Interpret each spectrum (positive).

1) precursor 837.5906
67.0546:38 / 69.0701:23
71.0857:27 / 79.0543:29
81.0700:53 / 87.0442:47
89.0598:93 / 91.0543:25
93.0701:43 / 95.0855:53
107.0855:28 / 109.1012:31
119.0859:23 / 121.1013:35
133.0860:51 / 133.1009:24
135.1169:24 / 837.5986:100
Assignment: By mass alone: 135.1169 C10H15+, 121.1013 C9H13+, 119.0859 C9H11+, 109.1012 C8H13+, 107.0855 C8H11+, 95.0855 C7H11+, 93.0701 C7H9+, 91.0543 C7H7+, 89.0598 C4H9O2+, 87.0442 C4H7O2+, 81.0700 C6H9+, 79.0543 C6H7+, 71.0857 C5H11+, 69.0701 C5H9+, 67.0546 C5H7+. No formula scored well. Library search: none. Retention 8.2 min.

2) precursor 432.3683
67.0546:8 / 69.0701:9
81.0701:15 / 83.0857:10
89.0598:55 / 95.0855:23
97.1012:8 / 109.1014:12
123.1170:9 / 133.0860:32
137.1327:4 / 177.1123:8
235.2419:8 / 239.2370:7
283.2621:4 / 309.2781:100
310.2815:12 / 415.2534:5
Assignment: The ion is C24H50NO5+. Retention 8.2 min.
Peak formulas, by exact mass: 67.0546: C5H7+ | 69.0701: C5H9+ | 81.0701: C6H9+ | 83.0857: C6H11+ | 95.0855: C7H11+ | 97.1012: C7H13+ | 109.1014: C8H13+ | 123.1170: C9H15+ | 235.2419: C17H31+ | 239.2370: C16H31O+

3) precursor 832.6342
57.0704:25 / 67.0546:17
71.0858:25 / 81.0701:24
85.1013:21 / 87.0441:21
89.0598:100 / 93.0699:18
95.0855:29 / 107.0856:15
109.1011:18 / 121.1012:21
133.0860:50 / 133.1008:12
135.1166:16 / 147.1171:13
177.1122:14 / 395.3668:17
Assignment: Ion formula probably C42H90NO14+. This scan alone may not settle the call. Retention 8.2 min.
Peak formulas, by exact mass: 57.0704: C4H9+ | 67.0546: C5H7+ | 71.0858: C5H11+ | 81.0701: C6H9+ | 85.1013: C6H13+ | 87.0441: C4H7O2+ | 89.0598: C4H9O2+ | 93.0699: C7H9+ | 95.0855: C7H11+ | 107.0856: C8H11+ | 109.1011: C8H13+ | 121.1012: C9H13+ | 135.1166: C10H15+ | 147.1171: C11H15+ | 177.1122: C8H17O4+ | 395.3668: C29H47+
Candidates for C42H86O14 [M+NH4]+, with the chance of each: CCCCCCCCCCCCCCCCOCCOCCOCCOCCOCCOCCOCCOCCOCCOCCOCCOCCOCCO 0.30 | something else 0.70

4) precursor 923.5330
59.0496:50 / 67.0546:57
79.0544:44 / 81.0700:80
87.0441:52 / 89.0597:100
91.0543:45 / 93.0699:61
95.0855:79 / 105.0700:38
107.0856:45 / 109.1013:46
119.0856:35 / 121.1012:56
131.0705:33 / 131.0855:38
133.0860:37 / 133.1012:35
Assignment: By mass alone: 131.0855 C10H11+, 131.0705 C6H11O3+, 121.1012 C9H13+, 119.0856 C9H11+, 109.1013 C8H13+, 107.0856 C8H11+, 105.0700 C8H9+, 95.0855 C7H11+, 93.0699 C7H9+, 91.0543 C7H7+, 89.0597 C4H9O2+, 87.0441 C4H7O2+, 81.0700 C6H9+, 79.0544 C6H7+, 67.0546 C5H7+, 59.0496 C3H7O+. No formula scored well. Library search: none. Retention 8.2 min.

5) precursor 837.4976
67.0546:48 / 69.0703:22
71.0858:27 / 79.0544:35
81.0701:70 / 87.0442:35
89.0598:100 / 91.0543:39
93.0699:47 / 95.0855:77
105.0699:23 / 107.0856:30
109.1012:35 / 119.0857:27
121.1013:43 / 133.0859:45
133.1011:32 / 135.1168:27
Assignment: By mass alone: 135.1168 C10H15+, 121.1013 C9H13+, 119.0857 C9H11+, 109.1012 C8H13+, 107.0856 C8H11+, 105.0699 C8H9+, 95.0855 C7H11+, 93.0699 C7H9+, 91.0543 C7H7+, 89.0598 C4H9O2+, 87.0442 C4H7O2+, 81.0701 C6H9+, 79.0544 C6H7+, 71.0858 C5H11+, 69.0703 C5H9+, 67.0546 C5H7+. No formula scored well. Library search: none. Retention 8.3 min.

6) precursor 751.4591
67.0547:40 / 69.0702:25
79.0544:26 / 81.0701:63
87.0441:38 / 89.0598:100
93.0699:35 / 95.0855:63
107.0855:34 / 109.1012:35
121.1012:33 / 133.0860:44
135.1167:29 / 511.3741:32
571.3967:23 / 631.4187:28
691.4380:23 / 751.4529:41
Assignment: Ion formula probably C41H67O12+. This scan alone may not settle the call. Retention 8.3 min.
Peak formulas, by exact mass: 67.0547: C5H7+ | 69.0702: C5H9+ | 79.0544: C6H7+ | 81.0701: C6H9+ | 87.0441: C4H7O2+ | 93.0699: C7H9+ | 95.0855: C7H11+ | 107.0855: C8H11+ | 109.1012: C8H13+ | 121.1012: C9H13+ | 135.1167: C10H15+ | 571.3967: C35H55O6+ | 631.4187: C37H59O8+ | 691.4380: C39H63O10+ (loss of C2H4O2)

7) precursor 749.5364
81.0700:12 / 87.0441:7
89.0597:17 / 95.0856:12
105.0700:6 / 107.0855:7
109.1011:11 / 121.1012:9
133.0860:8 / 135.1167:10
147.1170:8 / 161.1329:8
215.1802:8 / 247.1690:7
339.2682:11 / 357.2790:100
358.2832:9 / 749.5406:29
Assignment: [M+Na]+ of C38H78O12; a weak lead is CCCCCCCCCCCCCCCCOCCOCCOCCOCCOCCOCCOCCOCCOCCOCCOCCO or something close to it. Another ion of the same compound would help confirm this. Retention 8.3 min.
Peak formulas, by exact mass: 81.0700: C6H9+ | 87.0441: C4H7O2+ | 89.0597: C4H9O2+ | 95.0856: C7H11+ | 105.0700: C8H9+ | 107.0855: C8H11+ | 109.1011: C8H13+ | 121.1012: C9H13+ | 135.1167: C10H15+ | 147.1170: C11H15+ | 161.1329: C12H17+ | 215.1802: C16H23+ | 247.1690: C16H23O2+ | 339.2682: C24H35O+ | 357.2790: C24H37O2+ | 749.5406: precursor

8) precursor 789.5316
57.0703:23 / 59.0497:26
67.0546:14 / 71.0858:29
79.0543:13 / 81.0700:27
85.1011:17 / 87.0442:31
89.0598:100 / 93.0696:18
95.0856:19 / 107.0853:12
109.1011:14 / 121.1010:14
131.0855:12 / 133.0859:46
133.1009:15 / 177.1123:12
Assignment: Ion C40H78NaO13+, likely [M+Na]+ of C40H78O13; structure open. Another ion of the same compound would help confirm this. Retention 8.3 min.
Peak formulas, by exact mass: 57.0703: C4H9+ | 59.0497: C3H7O+ | 67.0546: C5H7+ | 71.0858: C5H11+ | 79.0543: C6H7+ | 81.0700: C6H9+ | 85.1011: C6H13+ | 87.0442: C4H7O2+ | 89.0598: C4H9O2+ | 93.0696: C7H9+ | 95.0856: C7H11+ | 107.0853: C8H11+ | 109.1011: C8H13+ | 121.1010: C9H13+ | 131.0855: C10H11+ | 177.1123: C8H17O4+

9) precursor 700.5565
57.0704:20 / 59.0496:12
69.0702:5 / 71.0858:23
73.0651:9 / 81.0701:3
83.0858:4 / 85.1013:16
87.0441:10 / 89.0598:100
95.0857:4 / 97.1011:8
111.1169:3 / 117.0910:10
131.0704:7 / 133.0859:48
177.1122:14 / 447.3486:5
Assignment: [M+NH4]+ of C36H74O11; a weak lead is CCCCCCCCCCCCCCCCOCCOCCOCCOCCOCCOCCOCCOCCOCCOCCO or something close to it. Likely class: Organooxygen compounds. Retention 8.3 min.
Peak formulas, by exact mass: 57.0704: C4H9+ | 59.0496: C3H7O+ | 69.0702: C5H9+ | 71.0858: C5H11+ | 73.0651: C4H9O+ | 83.0858: C6H11+ | 85.1013: C6H13+ | 87.0441: C4H7O2+ | 89.0598: C4H9O2+ | 97.1011: C7H13+ | 117.0910: C6H13O2+ | 131.0704: C6H11O3+ | 177.1122: C8H17O4+
Candidates for C36H74O11 [M+NH4]+, with the chance of each: CCCCCCCCCCCCCCCCOCCOCCOCCOCCOCCOCCOCCOCCOCCOCCO 0.40 | something else 0.60

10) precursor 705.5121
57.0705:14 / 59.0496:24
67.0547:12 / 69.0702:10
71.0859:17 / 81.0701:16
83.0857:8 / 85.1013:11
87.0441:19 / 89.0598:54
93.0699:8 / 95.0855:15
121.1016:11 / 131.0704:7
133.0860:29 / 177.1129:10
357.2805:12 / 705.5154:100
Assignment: Ion formula probably C36H74NaO11+. Another ion of the same compound would help confirm this. Retention 8.3 min.
Peak formulas, by exact mass: 57.0705: C4H9+ | 59.0496: C3H7O+ | 67.0547: C5H7+ | 69.0702: C5H9+ | 71.0859: C5H11+ | 81.0701: C6H9+ | 83.0857: C6H11+ | 85.1013: C6H13+ | 87.0441: C4H7O2+ | 89.0598: C4H9O2+ | 93.0699: C7H9+ | 95.0855: C7H11+ | 121.1016: C9H13+ | 131.0704: C6H11O3+ | 177.1129: C8H17O4+ | 357.2805: C24H37O2+ | 705.5154: precursor

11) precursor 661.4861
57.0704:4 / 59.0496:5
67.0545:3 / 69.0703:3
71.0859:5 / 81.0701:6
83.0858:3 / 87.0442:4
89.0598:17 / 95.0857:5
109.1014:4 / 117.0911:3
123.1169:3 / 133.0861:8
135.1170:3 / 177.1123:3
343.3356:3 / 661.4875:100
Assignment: Ion C34H70NaO10+, likely [M+Na]+ of C34H70O10; structure open. Another ion of the same compound would help confirm this. Retention 8.3 min.
Peak formulas, by exact mass: 57.0704: C4H9+ | 59.0496: C3H7O+ | 67.0545: C5H7+ | 69.0703: C5H9+ | 71.0859: C5H11+ | 81.0701: C6H9+ | 83.0858: C6H11+ | 87.0442: C4H7O2+ | 95.0857: C7H11+ | 109.1014: C8H13+ | 117.0911: C6H13O2+ | 123.1169: C9H15+ | 135.1170: C10H15+ | 343.3356: C25H43+ | 661.4875: precursor

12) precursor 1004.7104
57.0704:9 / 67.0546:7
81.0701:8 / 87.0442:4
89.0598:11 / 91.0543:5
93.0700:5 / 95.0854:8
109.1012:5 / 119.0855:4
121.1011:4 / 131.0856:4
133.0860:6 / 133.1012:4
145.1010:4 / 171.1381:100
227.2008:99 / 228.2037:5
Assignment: By mass alone: 171.1381 C10H19O2+, 109.1012 C8H13+, 95.0854 C7H11+, 89.0598 C4H9O2+, 81.0701 C6H9+, 67.0546 C5H7+, 57.0704 C4H9+. No formula scored well. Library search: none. Retention 8.3 min.

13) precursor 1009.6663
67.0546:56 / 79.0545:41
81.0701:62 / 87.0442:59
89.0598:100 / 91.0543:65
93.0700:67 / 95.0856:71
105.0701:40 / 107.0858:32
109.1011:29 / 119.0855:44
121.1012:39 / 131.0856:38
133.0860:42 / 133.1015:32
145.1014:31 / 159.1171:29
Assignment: By mass alone: 159.1171 C12H15+, 145.1014 C11H13+, 131.0856 C10H11+, 121.1012 C9H13+, 119.0855 C9H11+, 109.1011 C8H13+, 107.0858 C8H11+, 105.0701 C8H9+, 95.0856 C7H11+, 93.0700 C7H9+, 91.0543 C7H7+, 89.0598 C4H9O2+, 87.0442 C4H7O2+, 81.0701 C6H9+, 79.0545 C6H7+, 67.0546 C5H7+. No formula scored well. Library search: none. Retention 8.3 min.

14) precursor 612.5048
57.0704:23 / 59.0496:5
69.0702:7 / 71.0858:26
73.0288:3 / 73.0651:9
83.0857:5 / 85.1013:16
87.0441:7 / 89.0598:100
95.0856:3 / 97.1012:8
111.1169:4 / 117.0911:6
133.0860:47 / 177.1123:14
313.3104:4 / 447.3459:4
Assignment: [M+NH4]+ of C32H66O9; a weak lead is CCCCCCCCCCCCCCCCOCCOCCOCCOCCOCCOCCOCCOCCO or something close to it. Likely class: Organooxygen compounds. Retention 8.4 min.
Peak formulas, by exact mass: 57.0704: C4H9+ | 59.0496: C3H7O+ | 69.0702: C5H9+ | 71.0858: C5H11+ | 73.0651: C4H9O+ | 83.0857: C6H11+ | 85.1013: C6H13+ | 87.0441: C4H7O2+ | 97.1012: C7H13+ | 111.1169: C8H15+ | 117.0911: C6H13O2+
Candidates for C32H66O9 [M+NH4]+, with the chance of each: CCCCCCCCCCCCCCCCOCCOCCOCCOCCOCCOCCOCCOCCO 0.68 | something else 0.32

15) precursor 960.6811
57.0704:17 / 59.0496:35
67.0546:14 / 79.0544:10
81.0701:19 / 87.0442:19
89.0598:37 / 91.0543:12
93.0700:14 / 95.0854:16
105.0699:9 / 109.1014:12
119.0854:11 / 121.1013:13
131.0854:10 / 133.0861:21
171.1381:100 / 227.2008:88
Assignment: By mass alone: 171.1381 C10H19O2+, 131.0854 C10H11+, 121.1013 C9H13+, 119.0854 C9H11+, 109.1014 C8H13+, 105.0699 C8H9+, 95.0854 C7H11+, 93.0700 C7H9+, 91.0543 C7H7+, 89.0598 C4H9O2+, 87.0442 C4H7O2+, 81.0701 C6H9+, 79.0544 C6H7+, 67.0546 C5H7+, 59.0496 C3H7O+, 57.0704 C4H9+. No formula scored well. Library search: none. Retention 8.4 min.

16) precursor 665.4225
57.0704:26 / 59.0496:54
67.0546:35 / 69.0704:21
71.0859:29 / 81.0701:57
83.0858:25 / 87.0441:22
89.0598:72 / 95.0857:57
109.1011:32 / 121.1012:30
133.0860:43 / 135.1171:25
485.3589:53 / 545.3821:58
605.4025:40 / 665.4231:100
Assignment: Ion formula probably C35H62NaO10+. Retention 8.4 min.
Peak formulas, by exact mass: 57.0704: C4H9+ | 59.0496: C3H7O+ | 67.0546: C5H7+ | 69.0704: C5H9+ | 71.0859: C5H11+ | 81.0701: C6H9+ | 83.0858: C6H11+ | 87.0441: C4H7O2+ | 95.0857: C7H11+ | 109.1011: C8H13+ | 121.1012: C9H13+ | 135.1171: C10H15+ | 485.3589: C29H50NaO4+ | 605.4025: C33H58NaO8+ (loss of C2H4O2) | 665.4231: precursor

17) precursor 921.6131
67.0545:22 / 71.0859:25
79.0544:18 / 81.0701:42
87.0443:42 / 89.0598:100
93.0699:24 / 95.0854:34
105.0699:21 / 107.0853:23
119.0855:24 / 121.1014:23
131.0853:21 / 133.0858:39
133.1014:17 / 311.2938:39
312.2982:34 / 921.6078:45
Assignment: Ion C46H90NaO16+, likely [M+Na]+ of C46H90O16; structure open. Another ion of the same compound would help confirm this. Retention 8.4 min.
Peak formulas, by exact mass: 67.0545: C5H7+ | 71.0859: C5H11+ | 79.0544: C6H7+ | 81.0701: C6H9+ | 87.0443: C4H7O2+ | 89.0598: C4H9O2+ | 93.0699: C7H9+ | 95.0854: C7H11+ | 105.0699: C8H9+ | 107.0853: C8H11+ | 119.0855: C9H11+ | 121.1014: C9H13+ | 131.0853: C10H11+ | 311.2938: C20H39O2+ | 921.6078: precursor

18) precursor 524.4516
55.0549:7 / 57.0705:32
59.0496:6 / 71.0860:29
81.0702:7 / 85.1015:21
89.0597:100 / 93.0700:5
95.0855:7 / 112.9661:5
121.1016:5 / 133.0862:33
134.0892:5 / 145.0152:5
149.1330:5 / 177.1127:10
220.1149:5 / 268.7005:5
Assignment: Ion C28H62NO7+, likely [M+NH4]+ of C28H58O7; structure open. Retention 8.4 min.
Peak formulas, by exact mass: 55.0549: C4H7+ | 57.0705: C4H9+ | 59.0496: C3H7O+ | 71.0860: C5H11+ | 81.0702: C6H9+ | 85.1015: C6H13+ | 93.0700: C7H9+ | 95.0855: C7H11+ | 121.1016: C9H13+ | 149.1330: C11H17+
Candidates for C28H58O7 [M+NH4]+, with the chance of each: CCCCCCCCCCCCCCCCOCCOCCOCCOCCOCCOCCO 0.20 | CCCCCCCCCCCCCCCCOCC(COCCOCCOCCOCCO)OC (in silico) 0.04 | something else 0.76

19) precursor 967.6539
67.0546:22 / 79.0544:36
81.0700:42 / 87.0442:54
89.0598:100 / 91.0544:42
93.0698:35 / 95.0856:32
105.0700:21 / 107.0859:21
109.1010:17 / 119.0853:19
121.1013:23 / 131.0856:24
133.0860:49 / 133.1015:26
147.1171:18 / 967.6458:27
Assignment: Ion C48H96NaO17+, likely [M+Na]+ of C48H96O17; structure open. Another ion of the same compound would help confirm this. Retention 8.4 min.
Peak formulas, by exact mass: 67.0546: C5H7+ | 79.0544: C6H7+ | 81.0700: C6H9+ | 87.0442: C4H7O2+ | 89.0598: C4H9O2+ | 91.0544: C7H7+ | 93.0698: C7H9+ | 95.0856: C7H11+ | 105.0700: C8H9+ | 107.0859: C8H11+ | 109.1010: C8H13+ | 119.0853: C9H11+ | 121.1013: C9H13+ | 131.0856: C10H11+ | 147.1171: C11H15+ | 967.6458: precursor

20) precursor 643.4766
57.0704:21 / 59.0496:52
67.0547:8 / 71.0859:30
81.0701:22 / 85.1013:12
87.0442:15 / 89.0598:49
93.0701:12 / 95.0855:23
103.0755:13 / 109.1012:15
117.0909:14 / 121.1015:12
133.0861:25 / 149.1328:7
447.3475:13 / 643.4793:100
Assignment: Ion C34H68NaO9+, likely [M+Na]+ of C34H68O9; structure open. Another ion of the same compound would help confirm this. Retention 8.5 min.
Peak formulas, by exact mass: 57.0704: C4H9+ | 59.0496: C3H7O+ | 67.0547: C5H7+ | 71.0859: C5H11+ | 81.0701: C6H9+ | 85.1013: C6H13+ | 87.0442: C4H7O2+ | 93.0701: C7H9+ | 95.0855: C7H11+ | 103.0755: C5H11O2+ | 109.1012: C8H13+ | 117.0909: C6H13O2+ | 121.1015: C9H13+ | 149.1328: C11H17+ | 643.4793: precursor

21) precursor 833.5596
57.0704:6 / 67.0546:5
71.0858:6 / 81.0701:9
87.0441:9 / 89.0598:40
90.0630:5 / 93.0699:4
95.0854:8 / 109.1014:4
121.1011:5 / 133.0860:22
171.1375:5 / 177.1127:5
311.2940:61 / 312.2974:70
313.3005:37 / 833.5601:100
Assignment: Ion C42H82NaO14+, likely [M+Na]+ of C42H82O14; structure open. Another ion of the same compound would help confirm this. Retention 8.5 min.
Peak formulas, by exact mass: 57.0704: C4H9+ | 67.0546: C5H7+ | 71.0858: C5H11+ | 81.0701: C6H9+ | 87.0441: C4H7O2+ | 89.0598: C4H9O2+ | 93.0699: C7H9+ | 95.0854: C7H11+ | 109.1014: C8H13+ | 121.1011: C9H13+ | 171.1375: C10H19O2+ | 177.1127: C8H17O4+ | 311.2940: C20H39O2+ | 833.5601: precursor

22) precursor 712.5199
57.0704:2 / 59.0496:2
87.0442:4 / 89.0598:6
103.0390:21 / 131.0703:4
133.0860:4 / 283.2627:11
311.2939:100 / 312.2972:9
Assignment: Likely CCCCCCCCCCCCCCCCCC(=O)OCCOCCOCCOCCOCCOCCOCCOCCOCC(=O)O or a close isomer (C36H70O12, [M+NH4]+). Likely class: Carboxylic acids and derivatives. Retention 8.5 min.
Peak formulas, by exact mass: 89.0598: C4H9O2+ | 103.0390: C4H7O3+ | 283.2627: C18H35O2+ | 311.2939: C20H39O2+
Candidates for C36H70O12 [M+NH4]+, with the chance of each: CCCCCCCCCCCCCCCCCC(=O)OCCOCCOCCOCCOCCOCCOCCOCCOCC(=O)O 0.73 | something else 0.27

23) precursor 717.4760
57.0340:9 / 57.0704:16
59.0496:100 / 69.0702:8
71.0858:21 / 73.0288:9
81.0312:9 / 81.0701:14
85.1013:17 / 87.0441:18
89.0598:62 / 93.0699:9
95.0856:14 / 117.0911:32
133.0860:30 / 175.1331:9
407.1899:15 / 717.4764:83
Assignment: [M+Na]+ of C36H70O12; a weak lead is CCCCCCCCCCCCCCCCCC(=O)OCCOCCOCCOCCOCCOCCOCCOCCOCC(=O)O or something close to it. Retention 8.5 min.
Peak formulas, by exact mass: 57.0340: C3H5O+ | 57.0704: C4H9+ | 59.0496: C3H7O+ | 69.0702: C5H9+ | 71.0858: C5H11+ | 73.0288: C3H5O2+ | 81.0312: C3H6NaO+ | 81.0701: C6H9+ | 85.1013: C6H13+ | 87.0441: C4H7O2+ | 89.0598: C4H9O2+ | 93.0699: C7H9+ | 95.0856: C7H11+ | 117.0911: C6H13O2+ | 175.1331: C9H19O3+ | 717.4764: precursor
Candidates for C36H70O12 [M+Na]+, with the chance of each: CCCCCCCCCCCCCCCCCC(=O)OCCOCCOCCOCCOCCOCCOCCOCCOCC(=O)O 0.68 | something else 0.32

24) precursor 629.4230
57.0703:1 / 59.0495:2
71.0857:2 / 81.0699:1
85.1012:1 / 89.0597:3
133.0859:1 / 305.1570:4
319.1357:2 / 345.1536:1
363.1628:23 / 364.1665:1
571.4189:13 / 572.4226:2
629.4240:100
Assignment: [M+Na]+ of C32H62O10; a weak lead is CCCCCCCCCCCCCCCCCC(=O)OCCOCCOCCOCCOCCOCCOCC(=O)O or something close to it. Likely class: Carboxylic acids and derivatives. Retention 8.5 min.
Peak formulas, by exact mass: 57.0703: C4H9+ | 59.0495: C3H7O+ | 71.0857: C5H11+ | 89.0597: C4H9O2+ | 305.1570: C12H26NaO7+ | 319.1357: C12H24NaO8+ | 363.1628: C14H28NaO9+ | 629.4240: precursor
Candidates for C32H62O10 [M+Na]+, with the chance of each: CCCCCCCCCCCCCCCCCC(=O)OCCOCCOCCOCCOCCOCCOCC(=O)O 0.50 | something else 0.50

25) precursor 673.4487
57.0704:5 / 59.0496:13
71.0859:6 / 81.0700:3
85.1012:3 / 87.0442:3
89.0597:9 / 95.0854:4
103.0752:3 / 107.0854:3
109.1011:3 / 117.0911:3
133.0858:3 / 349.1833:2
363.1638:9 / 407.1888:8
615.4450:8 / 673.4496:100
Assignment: [M+Na]+ of C34H66O11; a weak lead is CCCCCCCCCCCCCCCCCC(=O)OCCOCCOCCOCCOCCOCCOCCOCC(=O)O or something close to it. This scan alone may not settle the call. Retention 8.5 min.
Peak formulas, by exact mass: 57.0704: C4H9+ | 59.0496: C3H7O+ | 71.0859: C5H11+ | 81.0700: C6H9+ | 85.1012: C6H13+ | 87.0442: C4H7O2+ | 89.0597: C4H9O2+ | 95.0854: C7H11+ | 103.0752: C5H11O2+ | 107.0854: C8H11+ | 109.1011: C8H13+ | 117.0911: C6H13O2+ | 349.1833: C14H30NaO8+ | 407.1888: C16H32NaO10+ | 673.4496: precursor
Candidates for C34H66O11 [M+Na]+, with the chance of each: CCCCCCCCCCCCCCCCCC(=O)OCCOCCOCCOCCOCCOCCOCCOCC(=O)O 0.70 | something else 0.30

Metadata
Species: Homo sapiens
Instrument: Q Exactive
Study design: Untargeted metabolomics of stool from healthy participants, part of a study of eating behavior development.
Method: C18 RP-UHPLC, Q Exactive, positive mode
Extract: ethanol-water (9:1)
Material: stool
Clinical group: healthy
Title: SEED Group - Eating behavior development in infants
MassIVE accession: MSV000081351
